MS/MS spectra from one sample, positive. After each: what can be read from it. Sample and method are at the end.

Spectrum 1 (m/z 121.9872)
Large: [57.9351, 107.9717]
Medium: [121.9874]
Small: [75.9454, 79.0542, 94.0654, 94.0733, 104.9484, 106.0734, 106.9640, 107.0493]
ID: Reads as inorganic or metal-containing ion. A better scan would help confirm this. It comes off at 19.4 min.

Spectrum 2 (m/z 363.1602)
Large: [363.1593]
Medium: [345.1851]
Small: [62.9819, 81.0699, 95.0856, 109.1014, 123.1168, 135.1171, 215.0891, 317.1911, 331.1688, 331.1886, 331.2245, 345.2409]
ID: Low-mass fragments fit 135.1171 C10H15+, 123.1168 C9H15+, 109.1014 C8H13+, 95.0856 C7H11+, 81.0699 C6H9+. It comes off at 19.5 min.

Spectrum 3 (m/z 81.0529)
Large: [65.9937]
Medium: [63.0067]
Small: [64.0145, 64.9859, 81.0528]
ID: Ion formula probably C5H6N+. What was isolated is the M+1 isotope of that ion. It comes off at 19.4 min.

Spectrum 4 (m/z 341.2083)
Large: [341.2097 [C20H30NaO3+ precursor]]
Small: [69.0701 [C5H9+], 81.0700 [C6H9+], 95.0857 [C7H11+], 107.0494 [C7H7O+], 109.1015 [C8H13+], 121.0651 [C8H9O+], 121.1013 [C9H13+], 171.0116, 199.0429, 295.2061, 309.1851, 323.1667, 323.2006]
ID: Likely formula C20H30O3 ([M+Na]+, ion C20H30NaO3+). It comes off at 19.4 min.

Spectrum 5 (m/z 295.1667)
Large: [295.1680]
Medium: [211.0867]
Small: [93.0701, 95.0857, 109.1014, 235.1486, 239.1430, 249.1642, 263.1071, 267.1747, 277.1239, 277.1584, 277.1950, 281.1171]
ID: The ion is C18H24NaO2+. Another ion of the same compound would help confirm this. It comes off at 19.5 min.

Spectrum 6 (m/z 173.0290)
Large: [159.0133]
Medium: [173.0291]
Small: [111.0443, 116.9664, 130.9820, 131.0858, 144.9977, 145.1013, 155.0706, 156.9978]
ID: Not annotated. It comes off at 19.5 min.

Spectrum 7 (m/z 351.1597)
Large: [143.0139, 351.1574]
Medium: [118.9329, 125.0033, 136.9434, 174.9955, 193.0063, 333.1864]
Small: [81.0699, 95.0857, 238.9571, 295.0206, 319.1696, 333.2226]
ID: Low-mass fragments fit 95.0857 C7H11+, 81.0699 C6H9+. It comes off at 19.4 min.

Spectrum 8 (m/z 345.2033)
Large: [345.2033 [C19H30NaO4+ precursor]]
Medium: [273.1676]
Small: [81.0700 [C6H9+], 95.0857 [C7H11+], 107.0857 [C8H11+], 109.1013 [C8H13+], 123.1169 [C9H15+], 133.1013 [C10H13+], 135.1168 [C10H15+], 299.2358, 313.1788 [C18H26NaO3+ loss of CH4O], 313.2184, 327.1936 [C19H28NaO3+ loss of H2O], 327.2324]
ID: Likely formula C19H30O4 ([M+Na]+, ion C19H30NaO4+). A better scan would help confirm this. It comes off at 19.4 min.

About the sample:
Instrument: Q Exactive HF
Preparation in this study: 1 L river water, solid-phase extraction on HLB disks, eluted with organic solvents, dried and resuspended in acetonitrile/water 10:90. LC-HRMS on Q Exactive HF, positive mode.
Run details: extract: solid-phase extraction (HLB disk), acetonitrile/water 10:90; method: LC-HRMS Q Exactive HF, positive mode; material: river surface water; setting: river, Luxembourg monitoring
Title: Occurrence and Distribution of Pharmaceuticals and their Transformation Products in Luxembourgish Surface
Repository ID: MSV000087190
